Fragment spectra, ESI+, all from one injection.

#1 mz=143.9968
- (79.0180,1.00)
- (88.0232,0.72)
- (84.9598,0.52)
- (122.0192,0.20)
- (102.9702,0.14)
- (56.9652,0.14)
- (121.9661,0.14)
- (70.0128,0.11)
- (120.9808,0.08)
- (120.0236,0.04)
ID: Reads as inorganic or metal-containing ion. A better scan would help confirm this. Estimated probability 0.78. Retention time: 4.2 min.

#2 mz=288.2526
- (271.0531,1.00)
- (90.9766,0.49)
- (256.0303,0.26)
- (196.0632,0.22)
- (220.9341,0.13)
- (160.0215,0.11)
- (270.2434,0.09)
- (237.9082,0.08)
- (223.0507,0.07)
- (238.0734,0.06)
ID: Ion formula C16H34NO3+; adduct and structure open. A better scan would help confirm this. Much of the strong signal is not assigned to this ion. Retention time: 4.2 min.

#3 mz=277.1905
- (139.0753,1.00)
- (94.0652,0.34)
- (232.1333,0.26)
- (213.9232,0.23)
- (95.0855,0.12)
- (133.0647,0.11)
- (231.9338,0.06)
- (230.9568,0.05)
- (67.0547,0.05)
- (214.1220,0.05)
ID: Precursor loses C2H7N to 232.1333. Formula candidates: C16H25N2O2+ (score 0.69, explains 64%). Top candidate: [M+H]+ of C16H24N2O2. Assuming C16H25N2O2+: main product ions: 232.1333 C14H18NO2+, 214.1220 C14H16NO+, 139.0753 C8H11O2+, 133.0647 C9H9O+, 95.0855 C7H11+, 94.0652 C6H8N+, 67.0547 C5H7+. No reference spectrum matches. Retention time: 4.2 min.

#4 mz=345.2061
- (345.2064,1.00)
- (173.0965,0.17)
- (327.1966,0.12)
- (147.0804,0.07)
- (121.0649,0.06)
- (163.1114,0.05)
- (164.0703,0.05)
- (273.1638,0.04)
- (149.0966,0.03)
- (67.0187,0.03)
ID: Tentatively 21-hydroxypregn-4-ene-3,11,20-trione, CC12CCC(=O)C=C1CCC1C2C(=O)CC2(C)C(C(=O)CO)CCC12 (C21H28O4, [M+H]+). Class: Steroids and steroid derivatives. Estimated probability 0.50. Retention time: 4.2 min.
Assigned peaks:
- 67.0187 C4H3O+
- 121.0649 C8H9O+
- 147.0804 C10H11O+
- 149.0966 C10H13O+
- 163.1114 C11H15O+
- 173.0965 C12H13O+
- 273.1638 C21H21+ (loss of H8O4)
- 327.1966 C21H27O3+ (loss of H2O)
- 345.2064 C21H29O4+ precursor
Structure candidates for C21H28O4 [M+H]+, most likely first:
- 21-hydroxypregn-4-ene-3,11,20-trione, CC12CCC(=O)C=C1CCC1C2C(=O)CC2(C)C(C(=O)CO)CCC12 0.50
- Anecortave, CC12CCC(=O)C=C1CCC1C2=CCC2(C)C1CCC2(O)C(=O)CO 0.14
- Deprodone, CC(=O)C1(O)CCC2C3CCC4=CC(=O)C=CC4(C)C3C(O)CC21C 0.07
- not listed 0.29

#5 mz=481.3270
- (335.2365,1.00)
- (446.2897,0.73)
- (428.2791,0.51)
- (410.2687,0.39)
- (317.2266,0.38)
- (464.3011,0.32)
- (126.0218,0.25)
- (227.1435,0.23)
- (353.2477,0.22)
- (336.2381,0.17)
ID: Tentatively 7-oxo-glycodeoxycholate, CC(CCC(=O)NCC(=O)O)C1CCC2C3C(=O)CC4CC(O)CCC4(C)C3CC(O)C12C (C26H41NO6, [M+NH4]+). Class: Steroids and steroid derivatives. Estimated probability 0.60. Retention time: 4.2 min.
Assigned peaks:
- 227.1435 C16H19O+
- 317.2266 C24H29+
- 335.2365 C24H31O+
- 353.2477 C24H33O2+
- 410.2687 C26H36NO3+ (loss of H9NO3)
- 428.2791 C26H38NO4+ (loss of 2 H2O + NH3)
- 446.2897 C26H40NO5+ (loss of H2O + NH3)
- 464.3011 C26H42NO6+ (loss of NH3)
Structure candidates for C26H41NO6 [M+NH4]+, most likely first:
- 7-oxo-glycodeoxycholate, CC(CCC(=O)NCC(=O)O)C1CCC2C3C(=O)CC4CC(O)CCC4(C)C3CC(O)C12C 0.60
- not listed 0.40

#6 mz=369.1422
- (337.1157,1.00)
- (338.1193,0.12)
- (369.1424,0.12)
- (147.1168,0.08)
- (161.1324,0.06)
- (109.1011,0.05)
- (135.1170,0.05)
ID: Ion C18H22N2NaO5+, likely [M+Na]+ of C18H22N2O5; structure open. This ion alone may not settle the call. Estimated probability 0.84. Retention time: 4.2 min.
Assigned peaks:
- 109.1011 C8H13+
- 135.1170 C10H15+
- 147.1168 C11H15+
- 161.1324 C12H17+
- 337.1157 C17H18N2NaO4+ (loss of CH4O)
- 369.1424 C18H22N2NaO5+ precursor

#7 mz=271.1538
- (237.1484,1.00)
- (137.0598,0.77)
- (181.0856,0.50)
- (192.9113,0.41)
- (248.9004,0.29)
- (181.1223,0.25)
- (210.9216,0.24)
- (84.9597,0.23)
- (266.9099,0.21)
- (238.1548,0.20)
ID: Best ion formula, uncertain: C14H23O5+. This ion alone may not settle the call. Retention time: 4.2 min.

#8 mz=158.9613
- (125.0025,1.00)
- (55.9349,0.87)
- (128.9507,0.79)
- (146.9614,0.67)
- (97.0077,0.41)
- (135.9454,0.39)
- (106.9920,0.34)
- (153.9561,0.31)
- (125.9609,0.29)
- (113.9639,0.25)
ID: Reads as inorganic or metal-containing ion. Estimated probability 0.80. Retention time: 4.2 min.
